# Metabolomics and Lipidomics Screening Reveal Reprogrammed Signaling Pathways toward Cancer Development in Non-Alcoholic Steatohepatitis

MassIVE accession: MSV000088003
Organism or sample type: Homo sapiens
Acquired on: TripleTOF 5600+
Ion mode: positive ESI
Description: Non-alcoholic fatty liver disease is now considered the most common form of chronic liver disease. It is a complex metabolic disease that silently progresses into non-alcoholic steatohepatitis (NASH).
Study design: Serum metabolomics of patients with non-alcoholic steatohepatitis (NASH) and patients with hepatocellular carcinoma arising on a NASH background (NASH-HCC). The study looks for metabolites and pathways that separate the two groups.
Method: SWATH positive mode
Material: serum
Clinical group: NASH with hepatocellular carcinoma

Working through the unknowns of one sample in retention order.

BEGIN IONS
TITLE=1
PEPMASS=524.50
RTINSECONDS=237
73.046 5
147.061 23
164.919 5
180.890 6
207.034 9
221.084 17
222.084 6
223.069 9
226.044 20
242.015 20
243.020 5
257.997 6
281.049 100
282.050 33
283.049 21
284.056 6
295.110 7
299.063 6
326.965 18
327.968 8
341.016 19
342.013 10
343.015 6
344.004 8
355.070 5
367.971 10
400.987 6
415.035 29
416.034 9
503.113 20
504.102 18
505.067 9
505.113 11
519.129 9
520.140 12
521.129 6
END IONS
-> Reads as siloxane background ion. This scan alone may not settle the call. (p = 0.93)

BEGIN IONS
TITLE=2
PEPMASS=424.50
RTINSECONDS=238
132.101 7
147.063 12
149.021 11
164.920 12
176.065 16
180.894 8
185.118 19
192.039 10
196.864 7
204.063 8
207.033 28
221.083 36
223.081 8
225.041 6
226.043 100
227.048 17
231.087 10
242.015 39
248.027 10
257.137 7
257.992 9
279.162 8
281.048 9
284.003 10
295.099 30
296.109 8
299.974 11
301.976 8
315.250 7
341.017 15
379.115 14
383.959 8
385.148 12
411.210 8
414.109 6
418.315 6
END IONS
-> Reads as siloxane background ion. This scan alone may not settle the call. (p = 0.93)

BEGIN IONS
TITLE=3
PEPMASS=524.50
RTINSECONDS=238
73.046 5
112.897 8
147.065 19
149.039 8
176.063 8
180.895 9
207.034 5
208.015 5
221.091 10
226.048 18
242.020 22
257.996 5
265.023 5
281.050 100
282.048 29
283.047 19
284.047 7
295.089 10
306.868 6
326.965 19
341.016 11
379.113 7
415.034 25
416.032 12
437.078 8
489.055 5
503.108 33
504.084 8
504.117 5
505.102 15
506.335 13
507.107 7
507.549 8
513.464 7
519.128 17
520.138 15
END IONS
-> Reads as siloxane background ion. This scan alone may not settle the call. (p = 0.93)

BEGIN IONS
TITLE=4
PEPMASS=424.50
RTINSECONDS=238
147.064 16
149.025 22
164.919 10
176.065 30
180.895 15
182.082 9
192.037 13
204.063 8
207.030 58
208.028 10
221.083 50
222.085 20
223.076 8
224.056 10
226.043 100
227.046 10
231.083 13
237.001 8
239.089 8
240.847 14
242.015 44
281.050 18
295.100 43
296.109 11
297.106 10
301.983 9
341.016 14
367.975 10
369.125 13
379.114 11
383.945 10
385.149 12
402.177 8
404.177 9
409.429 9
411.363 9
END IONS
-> Reads as siloxane background ion. This scan alone may not settle the call. (p = 0.93)

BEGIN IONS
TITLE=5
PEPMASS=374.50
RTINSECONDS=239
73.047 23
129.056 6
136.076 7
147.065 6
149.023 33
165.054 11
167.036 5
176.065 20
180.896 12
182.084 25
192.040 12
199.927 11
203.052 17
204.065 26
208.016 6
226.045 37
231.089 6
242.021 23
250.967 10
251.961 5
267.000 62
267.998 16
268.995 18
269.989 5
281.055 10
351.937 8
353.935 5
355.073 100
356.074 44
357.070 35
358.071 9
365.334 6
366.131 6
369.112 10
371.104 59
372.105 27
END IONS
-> Reads as siloxane background ion. This scan alone may not settle the call. (p = 0.93)

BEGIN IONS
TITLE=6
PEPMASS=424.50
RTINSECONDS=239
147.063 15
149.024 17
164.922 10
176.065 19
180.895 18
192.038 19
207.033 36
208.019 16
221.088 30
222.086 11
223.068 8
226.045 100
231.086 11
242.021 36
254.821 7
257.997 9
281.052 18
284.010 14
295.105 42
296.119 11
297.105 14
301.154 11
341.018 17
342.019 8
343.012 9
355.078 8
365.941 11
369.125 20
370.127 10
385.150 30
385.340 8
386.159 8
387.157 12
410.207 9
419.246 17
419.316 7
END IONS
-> Reads as siloxane background ion. This scan alone may not settle the call. (p = 0.93)

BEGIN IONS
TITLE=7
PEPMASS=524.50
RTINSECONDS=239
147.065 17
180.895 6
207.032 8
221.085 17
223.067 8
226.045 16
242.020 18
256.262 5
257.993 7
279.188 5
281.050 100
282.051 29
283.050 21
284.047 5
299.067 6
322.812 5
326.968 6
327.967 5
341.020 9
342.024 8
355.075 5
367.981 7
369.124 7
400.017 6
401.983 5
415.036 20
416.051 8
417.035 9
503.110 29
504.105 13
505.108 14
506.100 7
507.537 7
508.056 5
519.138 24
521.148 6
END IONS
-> Reads as siloxane background ion. (p = 0.95)

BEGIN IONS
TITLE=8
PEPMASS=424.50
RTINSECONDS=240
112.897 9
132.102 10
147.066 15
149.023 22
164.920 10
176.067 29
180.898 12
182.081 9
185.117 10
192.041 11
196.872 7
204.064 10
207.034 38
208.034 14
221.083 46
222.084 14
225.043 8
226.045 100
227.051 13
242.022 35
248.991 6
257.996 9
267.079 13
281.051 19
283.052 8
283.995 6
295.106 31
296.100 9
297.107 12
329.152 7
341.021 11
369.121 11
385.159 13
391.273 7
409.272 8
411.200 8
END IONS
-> Reads as siloxane background ion. This scan alone may not settle the call. (p = 0.93)

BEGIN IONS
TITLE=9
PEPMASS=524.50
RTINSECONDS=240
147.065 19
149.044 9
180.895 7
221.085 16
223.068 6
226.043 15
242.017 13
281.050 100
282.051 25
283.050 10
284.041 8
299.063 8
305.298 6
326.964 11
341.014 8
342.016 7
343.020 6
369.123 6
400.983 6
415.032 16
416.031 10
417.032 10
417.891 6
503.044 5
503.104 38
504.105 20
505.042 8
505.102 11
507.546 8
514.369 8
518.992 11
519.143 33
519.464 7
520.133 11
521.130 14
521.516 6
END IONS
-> Reads as siloxane background ion. (p = 0.95)

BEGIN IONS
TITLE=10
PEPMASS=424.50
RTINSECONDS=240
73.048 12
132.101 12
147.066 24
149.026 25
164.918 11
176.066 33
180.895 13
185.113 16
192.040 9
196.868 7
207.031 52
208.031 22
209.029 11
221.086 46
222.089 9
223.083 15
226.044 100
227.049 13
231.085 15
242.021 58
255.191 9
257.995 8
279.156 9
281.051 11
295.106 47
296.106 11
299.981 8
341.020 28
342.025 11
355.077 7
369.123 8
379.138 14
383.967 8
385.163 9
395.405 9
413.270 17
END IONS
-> Reads as siloxane background ion. This scan alone may not settle the call. (p = 0.93)

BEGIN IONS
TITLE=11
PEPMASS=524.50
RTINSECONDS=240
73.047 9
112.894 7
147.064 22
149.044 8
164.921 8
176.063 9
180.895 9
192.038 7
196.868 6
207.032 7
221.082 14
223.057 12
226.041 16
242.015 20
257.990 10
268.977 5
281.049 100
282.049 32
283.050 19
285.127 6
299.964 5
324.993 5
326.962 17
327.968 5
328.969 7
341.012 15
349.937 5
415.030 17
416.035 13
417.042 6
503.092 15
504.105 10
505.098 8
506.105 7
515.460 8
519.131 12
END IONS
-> Reads as siloxane background ion. This scan alone may not settle the call. (p = 0.93)

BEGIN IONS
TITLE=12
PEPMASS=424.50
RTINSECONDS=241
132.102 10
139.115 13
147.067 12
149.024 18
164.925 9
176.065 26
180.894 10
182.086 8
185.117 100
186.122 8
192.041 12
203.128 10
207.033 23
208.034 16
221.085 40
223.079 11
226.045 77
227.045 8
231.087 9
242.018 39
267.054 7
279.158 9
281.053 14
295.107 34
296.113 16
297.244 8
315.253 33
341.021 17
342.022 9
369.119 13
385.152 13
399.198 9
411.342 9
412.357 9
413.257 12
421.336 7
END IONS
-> Reads as siloxane background ion. This scan alone may not settle the call. (p = 0.93)

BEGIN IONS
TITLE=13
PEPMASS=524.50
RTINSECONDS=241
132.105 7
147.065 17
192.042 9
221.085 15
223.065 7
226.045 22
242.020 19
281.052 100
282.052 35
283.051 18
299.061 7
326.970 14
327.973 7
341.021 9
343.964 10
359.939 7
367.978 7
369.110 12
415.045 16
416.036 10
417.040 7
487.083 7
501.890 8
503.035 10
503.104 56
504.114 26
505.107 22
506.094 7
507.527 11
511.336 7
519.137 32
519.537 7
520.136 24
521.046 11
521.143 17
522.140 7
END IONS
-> Reads as siloxane background ion. This scan alone may not settle the call. (p = 0.93)

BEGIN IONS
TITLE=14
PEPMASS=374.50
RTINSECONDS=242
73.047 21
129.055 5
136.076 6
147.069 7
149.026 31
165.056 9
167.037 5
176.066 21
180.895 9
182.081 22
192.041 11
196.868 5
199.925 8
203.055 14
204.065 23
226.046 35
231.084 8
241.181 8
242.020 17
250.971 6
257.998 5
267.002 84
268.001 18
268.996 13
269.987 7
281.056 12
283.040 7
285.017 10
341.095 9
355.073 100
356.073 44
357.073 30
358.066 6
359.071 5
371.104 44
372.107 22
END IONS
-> Reads as siloxane background ion. This scan alone may not settle the call. (p = 0.93)

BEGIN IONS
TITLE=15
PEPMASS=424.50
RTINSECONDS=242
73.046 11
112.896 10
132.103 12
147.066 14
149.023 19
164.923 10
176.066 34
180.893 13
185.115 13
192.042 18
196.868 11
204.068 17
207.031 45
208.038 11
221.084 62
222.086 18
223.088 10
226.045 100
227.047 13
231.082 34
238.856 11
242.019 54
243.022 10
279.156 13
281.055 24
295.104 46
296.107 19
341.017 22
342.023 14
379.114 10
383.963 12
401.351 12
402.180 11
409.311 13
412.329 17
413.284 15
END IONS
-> Reads as siloxane background ion. This scan alone may not settle the call. (p = 0.93)
